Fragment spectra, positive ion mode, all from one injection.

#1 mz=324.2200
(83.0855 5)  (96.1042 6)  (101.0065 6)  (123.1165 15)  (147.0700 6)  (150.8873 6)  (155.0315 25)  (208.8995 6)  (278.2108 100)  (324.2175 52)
Low-mass fragments fit 123.1165 C9H15+, 83.0855 C6H11+. Formula: undetermined. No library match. Eluted at 5.6 min.

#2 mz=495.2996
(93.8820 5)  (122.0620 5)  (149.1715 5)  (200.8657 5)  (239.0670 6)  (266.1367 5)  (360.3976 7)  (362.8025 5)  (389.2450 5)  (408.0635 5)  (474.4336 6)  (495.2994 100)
Composition C29H45NaO3P+; not identified further. This ion alone may not settle the call. Eluted at 9.1 min.

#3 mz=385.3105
(56.9677 5)  (81.0700 9)(C6H9+)  (95.0856 28)(C7H11+)  (107.0855 13)(C8H11+)  (111.0796 9)(C7H11O+)  (117.9897 8)  (121.1005 9)(C9H13+)  (123.1161 6)(C9H15+)  (129.0906 16)(C7H13O2+)  (133.1013 9)(C10H13+)  (135.1163 14)(C10H15+)  (145.1011 14)(C11H13+)  (147.1169 10)(C11H15+)  (149.1319 7)(C11H17+)  (159.1165 29)(C12H15+)  (161.1320 13)(C12H17+)  (173.1318 10)(C13H17+)  (175.1471 11)  (185.1317 12)(C14H17+)  (201.1633 9)(C15H21+)  (213.1642 13)(C16H21+)  (227.1790 10)(C17H23+)  (241.1949 8)(C18H25+)  (267.2085 8)  (323.2739 10)(C24H35+)  (327.8082 7)  (377.0323 8)  (385.3098 100)(C26H41O2+ precursor)
Ion formula probably C26H41O2+. Estimated probability 0.89. Eluted at 4.4 min.

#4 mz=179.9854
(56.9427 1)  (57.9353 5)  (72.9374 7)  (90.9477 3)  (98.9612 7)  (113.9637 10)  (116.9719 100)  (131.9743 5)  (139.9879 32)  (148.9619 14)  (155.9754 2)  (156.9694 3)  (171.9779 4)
Reads as iron adduct ion (FeC5H6N3O+). Estimated probability 0.97. Eluted at 9.1 min.

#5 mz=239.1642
(109.1010 3)  (123.0802 4)(C8H11O+)  (179.1428 100)(C12H19O+)  (180.1464 7)  (193.1581 16)(C13H21O+)  (221.1525 4)  (239.1620 28)(C14H23O3+ precursor)
[M+H]+ of C14H22O3; a weak lead is 3,4-Dimethyl-5-pentyl-2-furanpropanoic acid, CCCCCc1oc(CCC(=O)O)c(C)c1C or something close to it. Estimated probability 0.57. Eluted at 6.3 min.
Possible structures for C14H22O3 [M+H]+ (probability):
  0.44 3,4-Dimethyl-5-pentyl-2-furanpropanoic acid, CCCCCc1oc(CCC(=O)O)c(C)c1C
  0.56 not listed

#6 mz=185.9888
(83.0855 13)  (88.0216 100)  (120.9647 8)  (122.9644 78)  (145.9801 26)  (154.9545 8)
Reads as inorganic or metal-containing ion. Estimated probability 0.80. Eluted at 8.9 min.

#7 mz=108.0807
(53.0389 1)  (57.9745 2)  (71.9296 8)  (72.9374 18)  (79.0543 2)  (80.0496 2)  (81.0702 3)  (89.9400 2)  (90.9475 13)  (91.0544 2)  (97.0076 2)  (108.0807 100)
Ion formula probably C7H10N+. Eluted at 1.1 min.

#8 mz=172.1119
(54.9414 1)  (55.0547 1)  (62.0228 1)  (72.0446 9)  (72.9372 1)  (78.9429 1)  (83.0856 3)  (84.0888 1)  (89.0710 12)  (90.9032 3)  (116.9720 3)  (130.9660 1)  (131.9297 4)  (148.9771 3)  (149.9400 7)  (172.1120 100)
Formula: undetermined. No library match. Eluted at 9.2 min.

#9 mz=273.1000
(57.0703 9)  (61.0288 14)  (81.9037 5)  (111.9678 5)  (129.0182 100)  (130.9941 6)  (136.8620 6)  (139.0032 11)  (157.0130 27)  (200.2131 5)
Low-mass fragments fit 61.0288 C2H5O2+, 57.0703 C4H9+. Candidate ion formulas, none certain: C11H18N2O4P+ (54% of fragment height). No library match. Eluted at 7.3 min.

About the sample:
Organism or sample type: Homo sapiens
Acquired on: Q Exactive
Study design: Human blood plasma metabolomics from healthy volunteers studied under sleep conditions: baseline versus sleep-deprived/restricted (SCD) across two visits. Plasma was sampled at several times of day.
Material: blood plasma
Sampling clock time: 23:15
Time: Visit2
Extract: methanol-water (4:1)
Method: C18 positive mode Q Exactive
Clinical group: sleep deprivation
Title: ONR Primary - Human-Plasma
Repository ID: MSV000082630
